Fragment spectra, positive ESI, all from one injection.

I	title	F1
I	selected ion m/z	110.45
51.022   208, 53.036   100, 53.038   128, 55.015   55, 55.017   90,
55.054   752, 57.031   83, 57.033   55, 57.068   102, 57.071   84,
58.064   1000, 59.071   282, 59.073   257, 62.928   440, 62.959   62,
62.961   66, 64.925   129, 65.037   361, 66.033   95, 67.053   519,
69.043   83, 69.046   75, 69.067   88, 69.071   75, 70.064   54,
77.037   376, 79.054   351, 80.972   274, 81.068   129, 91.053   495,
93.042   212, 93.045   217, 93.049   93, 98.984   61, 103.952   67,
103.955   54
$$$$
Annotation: Formula: undetermined. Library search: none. Elutes at 21.5 min.

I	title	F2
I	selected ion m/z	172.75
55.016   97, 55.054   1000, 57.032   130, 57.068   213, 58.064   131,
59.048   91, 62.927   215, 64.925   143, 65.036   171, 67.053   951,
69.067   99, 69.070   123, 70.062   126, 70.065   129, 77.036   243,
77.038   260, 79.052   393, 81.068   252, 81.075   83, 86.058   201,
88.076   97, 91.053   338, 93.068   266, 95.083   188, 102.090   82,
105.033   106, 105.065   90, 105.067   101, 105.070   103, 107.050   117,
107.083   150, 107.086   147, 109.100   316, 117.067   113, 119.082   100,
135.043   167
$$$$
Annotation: Formula: undetermined. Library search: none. Elutes at 21.5 min.

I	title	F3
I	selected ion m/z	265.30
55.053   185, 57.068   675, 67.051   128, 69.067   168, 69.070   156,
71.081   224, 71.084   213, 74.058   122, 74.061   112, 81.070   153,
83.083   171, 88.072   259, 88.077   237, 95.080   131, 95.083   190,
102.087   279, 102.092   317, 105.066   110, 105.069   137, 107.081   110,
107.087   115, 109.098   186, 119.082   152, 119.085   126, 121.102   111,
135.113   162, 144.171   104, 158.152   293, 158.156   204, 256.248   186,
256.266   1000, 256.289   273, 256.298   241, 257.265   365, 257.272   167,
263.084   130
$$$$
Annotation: Formula: undetermined. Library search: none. Elutes at 21.5 min.

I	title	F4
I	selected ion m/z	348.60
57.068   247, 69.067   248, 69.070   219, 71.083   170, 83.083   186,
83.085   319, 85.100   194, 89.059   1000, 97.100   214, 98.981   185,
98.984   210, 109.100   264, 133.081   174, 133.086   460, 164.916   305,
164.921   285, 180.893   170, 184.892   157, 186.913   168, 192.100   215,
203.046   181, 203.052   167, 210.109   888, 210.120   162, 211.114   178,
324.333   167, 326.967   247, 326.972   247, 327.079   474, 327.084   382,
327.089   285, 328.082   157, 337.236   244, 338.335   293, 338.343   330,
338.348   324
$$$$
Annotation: Small ions: 133.086 C6H13O3+, 83.085 C6H11+, 69.070 C5H9+. Often a marker: 133.086 (polyethylene glycol unit); isomers are possible. Formula: undetermined. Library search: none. Elutes at 21.5 min.

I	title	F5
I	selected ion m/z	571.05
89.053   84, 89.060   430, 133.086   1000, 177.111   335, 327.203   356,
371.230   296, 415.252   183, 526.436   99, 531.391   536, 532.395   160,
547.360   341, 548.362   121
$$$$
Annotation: Small ions: 133.086 C6H13O3+, 89.060 C4H9O2+. Often a marker: 133.086 (polyethylene glycol unit), 89.060 (polyethylene glycol unit); isomers are possible. Formula: undetermined. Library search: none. Elutes at 21.5 min.

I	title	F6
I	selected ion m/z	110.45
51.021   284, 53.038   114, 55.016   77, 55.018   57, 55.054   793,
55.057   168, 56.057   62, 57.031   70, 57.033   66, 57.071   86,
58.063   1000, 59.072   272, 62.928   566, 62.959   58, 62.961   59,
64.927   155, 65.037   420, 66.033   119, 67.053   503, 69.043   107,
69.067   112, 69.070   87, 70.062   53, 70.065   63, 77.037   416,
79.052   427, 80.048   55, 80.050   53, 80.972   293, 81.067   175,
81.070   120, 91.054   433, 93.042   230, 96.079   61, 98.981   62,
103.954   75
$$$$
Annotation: Formula: undetermined. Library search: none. Elutes at 21.5 min.

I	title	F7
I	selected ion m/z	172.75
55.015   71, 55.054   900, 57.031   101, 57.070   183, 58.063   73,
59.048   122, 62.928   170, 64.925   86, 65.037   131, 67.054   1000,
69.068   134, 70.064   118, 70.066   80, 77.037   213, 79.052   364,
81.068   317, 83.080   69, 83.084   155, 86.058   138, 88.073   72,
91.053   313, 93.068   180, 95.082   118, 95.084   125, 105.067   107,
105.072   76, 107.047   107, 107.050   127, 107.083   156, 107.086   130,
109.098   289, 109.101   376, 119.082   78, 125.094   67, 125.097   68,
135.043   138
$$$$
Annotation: Formula: undetermined. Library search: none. Elutes at 21.5 min.

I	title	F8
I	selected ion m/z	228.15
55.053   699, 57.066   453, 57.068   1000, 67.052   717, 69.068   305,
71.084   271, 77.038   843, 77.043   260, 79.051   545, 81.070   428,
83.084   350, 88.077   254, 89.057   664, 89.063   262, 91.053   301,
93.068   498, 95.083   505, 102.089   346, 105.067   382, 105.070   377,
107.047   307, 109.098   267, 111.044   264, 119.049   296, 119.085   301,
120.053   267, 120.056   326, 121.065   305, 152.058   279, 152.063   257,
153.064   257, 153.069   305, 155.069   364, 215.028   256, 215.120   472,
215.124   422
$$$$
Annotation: Small ions: 120.056 C6H6N3+, 119.085 C9H11+, 105.070 C8H9+, 81.070 C6H9+, 77.038 C6H5+. Formula: undetermined. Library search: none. Elutes at 21.5 min.

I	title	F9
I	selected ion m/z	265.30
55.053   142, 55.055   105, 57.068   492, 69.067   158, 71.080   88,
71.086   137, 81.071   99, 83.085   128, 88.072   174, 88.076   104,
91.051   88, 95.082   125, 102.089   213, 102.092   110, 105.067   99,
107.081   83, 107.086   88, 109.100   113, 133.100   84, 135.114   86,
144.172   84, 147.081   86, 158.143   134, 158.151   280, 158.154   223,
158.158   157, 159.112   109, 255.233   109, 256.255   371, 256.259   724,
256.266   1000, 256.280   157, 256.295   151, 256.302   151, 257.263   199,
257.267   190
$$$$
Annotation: Small ions: 55.055 C4H7+. Formula: undetermined. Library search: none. Elutes at 21.5 min.

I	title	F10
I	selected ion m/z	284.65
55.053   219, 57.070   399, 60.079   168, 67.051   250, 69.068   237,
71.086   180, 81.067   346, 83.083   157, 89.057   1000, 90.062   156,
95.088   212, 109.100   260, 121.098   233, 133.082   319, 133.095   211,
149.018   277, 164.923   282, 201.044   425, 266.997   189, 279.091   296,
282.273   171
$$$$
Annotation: Small ions: 57.070 C4H9+. Formula: undetermined. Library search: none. Elutes at 21.5 min.

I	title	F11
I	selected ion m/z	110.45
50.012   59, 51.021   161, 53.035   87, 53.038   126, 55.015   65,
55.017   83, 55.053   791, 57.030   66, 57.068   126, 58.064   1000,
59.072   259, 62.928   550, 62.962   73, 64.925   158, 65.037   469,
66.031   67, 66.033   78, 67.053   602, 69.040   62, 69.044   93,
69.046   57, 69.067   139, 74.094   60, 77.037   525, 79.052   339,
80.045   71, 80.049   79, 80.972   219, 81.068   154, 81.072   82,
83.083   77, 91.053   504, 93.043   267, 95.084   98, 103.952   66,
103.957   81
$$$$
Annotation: Formula: undetermined. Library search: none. Elutes at 21.6 min.

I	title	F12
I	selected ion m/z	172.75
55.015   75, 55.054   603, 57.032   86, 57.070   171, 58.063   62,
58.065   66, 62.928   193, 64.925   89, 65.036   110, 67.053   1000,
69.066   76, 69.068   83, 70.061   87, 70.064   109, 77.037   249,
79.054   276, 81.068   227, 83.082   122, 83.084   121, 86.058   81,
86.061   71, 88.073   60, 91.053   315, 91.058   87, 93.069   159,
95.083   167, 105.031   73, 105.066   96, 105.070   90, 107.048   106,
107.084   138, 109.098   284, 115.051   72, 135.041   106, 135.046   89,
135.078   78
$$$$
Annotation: Formula: undetermined. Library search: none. Elutes at 21.6 min.

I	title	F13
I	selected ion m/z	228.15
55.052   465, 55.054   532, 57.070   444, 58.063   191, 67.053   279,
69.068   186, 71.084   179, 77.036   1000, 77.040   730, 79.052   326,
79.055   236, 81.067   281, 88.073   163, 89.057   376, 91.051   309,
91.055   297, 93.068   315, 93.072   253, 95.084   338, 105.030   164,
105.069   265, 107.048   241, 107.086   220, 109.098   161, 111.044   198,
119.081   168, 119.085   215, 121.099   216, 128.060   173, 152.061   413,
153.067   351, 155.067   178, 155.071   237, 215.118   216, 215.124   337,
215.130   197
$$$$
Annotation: Small ions: 119.085 C9H11+, 107.086 C8H11+, 57.070 C4H9+. Formula: undetermined. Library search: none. Elutes at 21.6 min.

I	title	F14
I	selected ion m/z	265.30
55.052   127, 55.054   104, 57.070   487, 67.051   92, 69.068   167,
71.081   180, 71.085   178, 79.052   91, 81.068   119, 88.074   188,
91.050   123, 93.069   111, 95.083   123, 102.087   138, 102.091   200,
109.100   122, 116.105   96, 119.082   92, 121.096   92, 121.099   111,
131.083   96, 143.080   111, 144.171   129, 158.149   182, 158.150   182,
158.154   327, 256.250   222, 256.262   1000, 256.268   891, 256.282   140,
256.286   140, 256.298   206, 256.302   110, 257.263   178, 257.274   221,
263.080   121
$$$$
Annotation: Small ions: 57.070 C4H9+. Formula: undetermined. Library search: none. Elutes at 21.6 min.

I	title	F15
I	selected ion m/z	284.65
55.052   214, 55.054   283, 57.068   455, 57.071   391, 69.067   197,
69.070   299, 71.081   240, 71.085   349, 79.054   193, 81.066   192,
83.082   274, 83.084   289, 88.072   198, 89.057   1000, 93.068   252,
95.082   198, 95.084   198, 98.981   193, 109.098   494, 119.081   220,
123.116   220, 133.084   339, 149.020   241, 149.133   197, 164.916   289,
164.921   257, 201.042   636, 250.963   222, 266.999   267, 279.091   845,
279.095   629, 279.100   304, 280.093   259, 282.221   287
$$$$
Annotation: Small ions: 69.070 C5H9+. Formula: undetermined. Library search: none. Elutes at 21.6 min.

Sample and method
Source given for the study: Water
Preparation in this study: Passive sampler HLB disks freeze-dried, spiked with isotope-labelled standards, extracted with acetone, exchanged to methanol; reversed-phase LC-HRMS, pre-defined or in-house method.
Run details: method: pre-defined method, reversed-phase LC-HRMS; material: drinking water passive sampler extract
